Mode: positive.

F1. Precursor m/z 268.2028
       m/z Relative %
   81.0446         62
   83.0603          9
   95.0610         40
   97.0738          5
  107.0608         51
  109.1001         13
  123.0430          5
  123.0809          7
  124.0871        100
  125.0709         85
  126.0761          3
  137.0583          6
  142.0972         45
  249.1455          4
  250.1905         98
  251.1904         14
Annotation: Main product ions: 250.1905 C14H24N3O+, 142.0972 C6H12N3O+, 125.0709 C6H9N2O+, 124.0871 C6H10N3+, 107.0608 C6H7N2+, 81.0446 C4H5N2+. Tentatively CCCCCCCC(=O)NC(CO)Cc1cnc[nH]1 (C14H25N3O2, [M+H]+). Likely class: Fatty Acyls. Estimated probability 0.64. It comes off at 3.8 min.
Chance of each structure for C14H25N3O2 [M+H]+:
  CCCCCCCC(=O)NC(CO)Cc1cnc[nH]1 64%
  other 36%

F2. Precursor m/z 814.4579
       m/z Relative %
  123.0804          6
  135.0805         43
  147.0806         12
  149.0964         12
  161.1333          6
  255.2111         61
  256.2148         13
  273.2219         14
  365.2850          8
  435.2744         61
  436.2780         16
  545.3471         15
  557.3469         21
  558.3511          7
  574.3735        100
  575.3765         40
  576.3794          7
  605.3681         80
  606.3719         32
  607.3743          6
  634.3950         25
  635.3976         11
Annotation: Neutral losses: C6H12O6 to 634.3950. Fragments with one fitting formula: 149.0964 C10H13O+, 135.0805 C9H11O+, 123.0804 C8H11O+. It comes off at 3.8 min.

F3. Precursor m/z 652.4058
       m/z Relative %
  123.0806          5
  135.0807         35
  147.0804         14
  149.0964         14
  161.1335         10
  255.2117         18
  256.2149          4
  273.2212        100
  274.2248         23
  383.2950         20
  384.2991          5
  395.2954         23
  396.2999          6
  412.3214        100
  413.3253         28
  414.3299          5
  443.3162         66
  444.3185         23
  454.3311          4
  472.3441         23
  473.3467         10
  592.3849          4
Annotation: Main product ions: 443.3162 C28H43O4+, 412.3214 C27H42NO2+, 273.2212 C19H29O+. Best ion formula, uncertain: C35H58NO10+. Estimated probability 0.59. It comes off at 3.9 min.

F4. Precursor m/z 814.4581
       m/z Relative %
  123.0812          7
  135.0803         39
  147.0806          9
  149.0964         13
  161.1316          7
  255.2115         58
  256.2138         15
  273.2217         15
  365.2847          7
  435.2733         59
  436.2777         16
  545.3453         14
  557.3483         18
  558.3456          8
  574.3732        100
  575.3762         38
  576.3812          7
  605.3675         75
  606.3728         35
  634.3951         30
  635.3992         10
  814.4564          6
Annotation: Neutral losses: C6H12O6 to 634.3951. Fragments with one fitting formula: 149.0964 C10H13O+, 123.0812 C8H11O+. It comes off at 3.9 min.

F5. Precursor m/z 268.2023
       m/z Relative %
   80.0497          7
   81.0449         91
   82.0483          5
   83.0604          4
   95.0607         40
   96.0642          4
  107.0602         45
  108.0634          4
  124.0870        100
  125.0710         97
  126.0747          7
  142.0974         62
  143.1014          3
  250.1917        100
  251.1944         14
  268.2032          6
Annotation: Neutral losses: H2O to 250.1917. Fragments: 250.1917 C14H24N3O+, 125.0710 C6H9N2O+, 124.0870 C6H10N3+. Tentatively CCCCCCCC(=O)NC(CO)Cc1cnc[nH]1 (C14H25N3O2, [M+H]+). Likely class: Fatty Acyls. Estimated probability 0.64. It comes off at 3.9 min.
Chance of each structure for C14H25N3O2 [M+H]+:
  CCCCCCCC(=O)NC(CO)Cc1cnc[nH]1 64%
  other 36%

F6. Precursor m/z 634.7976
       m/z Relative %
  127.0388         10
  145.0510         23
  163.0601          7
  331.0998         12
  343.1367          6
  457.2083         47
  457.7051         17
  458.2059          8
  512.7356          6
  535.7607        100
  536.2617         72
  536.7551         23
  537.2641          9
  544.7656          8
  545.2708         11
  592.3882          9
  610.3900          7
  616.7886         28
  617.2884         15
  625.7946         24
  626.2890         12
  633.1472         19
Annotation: Neutral losses: H2O to 616.7886. Fragments with one fitting formula: 145.0510 C7H5N4+. It comes off at 3.9 min.

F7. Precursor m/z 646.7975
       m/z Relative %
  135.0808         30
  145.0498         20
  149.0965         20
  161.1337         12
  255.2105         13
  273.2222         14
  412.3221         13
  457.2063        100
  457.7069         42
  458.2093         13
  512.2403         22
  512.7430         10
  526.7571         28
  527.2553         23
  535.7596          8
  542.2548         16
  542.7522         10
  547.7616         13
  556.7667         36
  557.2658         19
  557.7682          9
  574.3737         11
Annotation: Fragments with one fitting formula: 149.0965 C10H13O+, 145.0498 C6H9O4+, 135.0808 C9H11O+. It comes off at 4.0 min.

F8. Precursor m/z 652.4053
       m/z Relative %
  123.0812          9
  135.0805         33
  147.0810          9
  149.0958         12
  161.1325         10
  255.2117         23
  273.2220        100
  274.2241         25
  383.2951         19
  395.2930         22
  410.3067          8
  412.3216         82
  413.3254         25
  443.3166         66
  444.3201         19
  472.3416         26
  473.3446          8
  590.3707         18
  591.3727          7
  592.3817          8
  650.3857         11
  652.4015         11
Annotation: Neutral losses: C6H12O6 to 472.3416. Peaks explained: 472.3416 C29H46NO4+, 443.3166 C28H43O4+, 412.3216 C27H42NO2+, 273.2220 C19H29O+, 255.2117 C19H27+, 135.0805 C9H11O+. Best ion formula, uncertain: C35H58NO10+. Estimated probability 0.59. It comes off at 4.0 min.

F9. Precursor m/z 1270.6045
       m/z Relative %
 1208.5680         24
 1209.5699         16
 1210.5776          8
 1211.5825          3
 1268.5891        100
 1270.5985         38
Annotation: Likely formula C58H93NO29 ([M+H]+, ion C58H94NO29+). The selected precursor is its M+2 isotope peak. Estimated probability 0.72. It comes off at 4.0 min.

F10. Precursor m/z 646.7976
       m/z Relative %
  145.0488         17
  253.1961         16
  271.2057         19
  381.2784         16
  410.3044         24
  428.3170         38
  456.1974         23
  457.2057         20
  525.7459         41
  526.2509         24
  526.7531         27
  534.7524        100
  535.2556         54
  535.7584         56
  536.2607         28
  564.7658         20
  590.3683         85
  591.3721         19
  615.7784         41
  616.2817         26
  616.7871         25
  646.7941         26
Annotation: Neutral losses: CH2O to 616.7871. It comes off at 4.0 min.

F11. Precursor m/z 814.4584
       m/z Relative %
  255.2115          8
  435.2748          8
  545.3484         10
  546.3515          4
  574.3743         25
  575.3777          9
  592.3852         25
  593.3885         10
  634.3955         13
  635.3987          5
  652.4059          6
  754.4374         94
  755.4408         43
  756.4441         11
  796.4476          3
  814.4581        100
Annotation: Neutral losses: C2H4O2 to 754.4374, C6H12O6 to 634.3955. It comes off at 4.1 min.

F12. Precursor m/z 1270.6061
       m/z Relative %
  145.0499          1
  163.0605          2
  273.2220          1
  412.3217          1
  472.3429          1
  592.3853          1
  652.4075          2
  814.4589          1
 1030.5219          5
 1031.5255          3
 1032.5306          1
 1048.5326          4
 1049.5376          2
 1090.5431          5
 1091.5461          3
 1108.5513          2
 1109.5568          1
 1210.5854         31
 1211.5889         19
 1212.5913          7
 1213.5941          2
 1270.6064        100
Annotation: Neutral losses: C2H4O2 to 1210.5854, C6H12O6 to 1090.5431. Likely formula C58H93NO29 ([M+H]+, ion C58H94NO29+). The selected precursor is its M+2 isotope peak. Estimated probability 0.73. It comes off at 4.1 min.

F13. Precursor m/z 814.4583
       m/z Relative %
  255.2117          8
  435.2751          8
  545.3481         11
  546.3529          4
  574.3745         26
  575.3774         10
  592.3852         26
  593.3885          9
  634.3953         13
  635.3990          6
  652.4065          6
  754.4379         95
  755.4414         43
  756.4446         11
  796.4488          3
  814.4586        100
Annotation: Neutral losses: C2H4O2 to 754.4379, C6H12O6 to 634.3953. It comes off at 4.1 min.

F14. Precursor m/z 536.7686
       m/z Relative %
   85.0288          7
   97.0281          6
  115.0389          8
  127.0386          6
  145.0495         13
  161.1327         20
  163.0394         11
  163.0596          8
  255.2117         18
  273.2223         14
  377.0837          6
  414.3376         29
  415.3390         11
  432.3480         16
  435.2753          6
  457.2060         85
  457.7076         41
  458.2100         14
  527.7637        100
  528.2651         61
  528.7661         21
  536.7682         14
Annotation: Fragments with one fitting formula: 161.1327 C12H17+, 115.0389 C5H7O3+, 85.0288 C4H5O2+. It comes off at 4.1 min.

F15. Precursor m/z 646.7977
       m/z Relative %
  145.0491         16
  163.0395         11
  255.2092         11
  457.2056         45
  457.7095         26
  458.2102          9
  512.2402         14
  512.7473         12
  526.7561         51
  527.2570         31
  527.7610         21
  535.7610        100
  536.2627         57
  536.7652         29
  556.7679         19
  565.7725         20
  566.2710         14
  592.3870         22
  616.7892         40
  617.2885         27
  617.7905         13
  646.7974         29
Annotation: No annotation. It comes off at 4.1 min.

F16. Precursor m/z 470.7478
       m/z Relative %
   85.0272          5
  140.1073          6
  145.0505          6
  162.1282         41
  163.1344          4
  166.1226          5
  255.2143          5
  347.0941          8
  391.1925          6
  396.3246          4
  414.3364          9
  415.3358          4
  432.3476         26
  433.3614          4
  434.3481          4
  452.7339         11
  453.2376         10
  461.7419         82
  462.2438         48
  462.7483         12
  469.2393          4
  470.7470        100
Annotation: Fragments with one fitting formula: 166.1226 C10H16NO+, 162.1282 C11H16N+, 140.1073 C8H14NO+. It comes off at 4.2 min.

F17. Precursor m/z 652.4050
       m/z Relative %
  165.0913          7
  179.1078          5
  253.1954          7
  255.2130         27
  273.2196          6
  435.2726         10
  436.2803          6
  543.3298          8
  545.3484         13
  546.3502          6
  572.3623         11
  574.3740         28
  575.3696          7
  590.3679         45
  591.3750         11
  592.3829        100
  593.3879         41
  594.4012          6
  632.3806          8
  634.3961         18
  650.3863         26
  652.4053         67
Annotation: Neutral losses: H2O to 634.3961, C2H4O2 to 592.3829. Likely formula C35H57NO10 ([M+H]+, ion C35H58NO10+). Likely class: Steroids and steroid derivatives. A better scan would help confirm this. Estimated probability 0.82. It comes off at 4.2 min.
Chance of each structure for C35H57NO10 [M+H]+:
  CC(=O)OC1CC(CO)CNC12OC1CC3C4CCC5CC(OC6OC(CO)C(O)C(O)C6O)CCC5(C)C4CCC3(C)C1C2C (in silico) 12%
  other 88%

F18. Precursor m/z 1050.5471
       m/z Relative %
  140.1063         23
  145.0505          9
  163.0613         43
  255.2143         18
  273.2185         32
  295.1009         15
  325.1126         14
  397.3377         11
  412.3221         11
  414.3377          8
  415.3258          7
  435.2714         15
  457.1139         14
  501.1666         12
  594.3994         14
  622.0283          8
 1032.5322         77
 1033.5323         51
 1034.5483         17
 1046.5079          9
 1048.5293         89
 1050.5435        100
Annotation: The ion is C50H84NO22+. A better scan would help confirm this. It comes off at 4.2 min.

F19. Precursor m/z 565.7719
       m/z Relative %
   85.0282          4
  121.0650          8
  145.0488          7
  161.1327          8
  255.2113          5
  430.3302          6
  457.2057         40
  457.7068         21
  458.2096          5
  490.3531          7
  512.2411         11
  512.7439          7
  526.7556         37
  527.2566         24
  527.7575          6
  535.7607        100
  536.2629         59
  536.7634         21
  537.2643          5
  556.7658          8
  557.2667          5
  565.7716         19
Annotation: Neutral losses: CH2O to 535.7607. Fragments with one fitting formula: 161.1327 C12H17+, 121.0650 C8H9O+. It comes off at 4.3 min.

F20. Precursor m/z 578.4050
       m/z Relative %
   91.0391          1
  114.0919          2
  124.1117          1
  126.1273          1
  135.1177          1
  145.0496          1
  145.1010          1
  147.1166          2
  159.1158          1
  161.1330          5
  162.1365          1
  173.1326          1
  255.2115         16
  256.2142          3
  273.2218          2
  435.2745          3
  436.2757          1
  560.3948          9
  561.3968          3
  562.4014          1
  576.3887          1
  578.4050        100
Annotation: Neutral losses: H2O to 560.3948. Fragment formulas: 560.3948 C33H54NO6+, 435.2745 C25H39O6+, 255.2115 C19H27+, 161.1330 C12H17+. Likely CC1CCC2(NC1)OC1CC3C4CCC5CC(OC6OC(CO)C(O)C(O)C6O)CCC5(C)C4CCC3(C)C1C2C or a close isomer (C33H55NO7, [M+H]+). Likely class: Steroids and steroid derivatives. Estimated probability 0.71. It comes off at 4.3 min.
Chance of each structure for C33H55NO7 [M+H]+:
  CC1CCC2(NC1)OC1CC3C4CCC5CC(OC6OC(CO)C(O)C(O)C6O)CCC5(C)C4CCC3(C)C1C2C 71%
  other 29%

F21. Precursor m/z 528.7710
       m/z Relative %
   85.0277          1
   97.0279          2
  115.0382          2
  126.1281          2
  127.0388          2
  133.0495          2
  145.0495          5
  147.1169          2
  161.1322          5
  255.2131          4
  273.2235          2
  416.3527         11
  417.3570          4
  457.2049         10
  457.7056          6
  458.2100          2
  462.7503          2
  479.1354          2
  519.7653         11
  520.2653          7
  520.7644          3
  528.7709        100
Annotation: Fragments with one fitting formula: 161.1322 C12H17+, 147.1169 C11H15+, 126.1281 C8H16N+. It comes off at 4.3 min.

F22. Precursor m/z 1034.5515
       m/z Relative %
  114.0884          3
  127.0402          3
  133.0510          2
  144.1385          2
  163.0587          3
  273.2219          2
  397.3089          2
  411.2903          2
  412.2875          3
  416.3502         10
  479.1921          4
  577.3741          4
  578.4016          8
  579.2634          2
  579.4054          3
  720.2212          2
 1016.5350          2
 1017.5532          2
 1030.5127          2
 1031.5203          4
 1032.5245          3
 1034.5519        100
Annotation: Fragment formulas: 579.2634 C26H43O14+, 577.3741 C33H53O8+, 479.1921 C24H31O10+, 411.2903 C27H39O3+. [M+H]+ of C50H83NO21; a weak lead is Tomatine, CC1CCC2(NC1)OC1CC3C4CCC5CC(OC6OC(CO)C(OC7OC(CO)C(O)C(OC8OCC(O)C(O)C8O)C7OC7OC(CO)C(O)C(O)C7O)C(O)C6O)CCC5(C)C4CCC3(C)C1C2C or something close to it. Likely class: Steroids and steroid derivatives. Estimated probability 0.58. It comes off at 4.3 min.
Chance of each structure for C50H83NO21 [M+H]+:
  Tomatine, CC1CCC2(NC1)OC1CC3C4CCC5CC(OC6OC(CO)C(OC7OC(CO)C(O)C(OC8OCC(O)C(O)C8O)C7OC7OC(CO)C(O)C(O)C7O)C(O)C6O)CCC5(C)C4CCC3(C)C1C2C 58%
  CC1CCC2(NC1)OC1CC3C4CCC5CC(OC6OC(CO)C(OC7OC(CO)C(OC8OCC(O)C(O)C8O)C(O)C7OC7OC(CO)C(O)C(O)C7O)C(O)C6O)CCC5(C)C4CCC3(C)C1C2C 10%
  CC1CCC2(NC1)OC1CC3C4CCC5CC(C6(OC7OC(CO)C(O)C(O)C7O)OC(CO)C(O)C(OC7OC(CO)C(O)C(O)C7O)C6OC6OCC(O)C(O)C6O)CCC5(C)C4CCC3(C)C1C2C 9%
  CC1CCC2(NC1)OC1CC3C4CCC5CC(OC6OC(CO)C(OC7OC(CO)C(O)C(OC8OCC(O)C(O)C8O)C7O)C(O)C6OC6OC(CO)C(O)C(O)C6O)CCC5(C)C4CCC3(C)C1C2C 7%
  CC1CCC2(NC1)OC1CC3C4CCC5CC(OC6OC(CO)C(OC7OC(CO)C(O)C(O)C7OC7OC(CO)C(O)C(O)C7O)C(OC7OCC(O)C(O)C7O)C6O)CCC5(C)C4CCC3(C)C1C2C 3%
  other 13%

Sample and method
Organism listed for the study: Homo sapiens
Acquired on: maXis
Study design: A foodomics reference dataset profiling metabolites of many foods, beverages, feces and plasma by untargeted LC-MS/MS. Each run is a different food item, so there is no designed comparison between conditions.
Material: tomatoes.A
Method: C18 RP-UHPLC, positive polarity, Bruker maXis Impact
Extract: ethanol
Project: CIAO C18-LC-MS/MS Positive Polarity
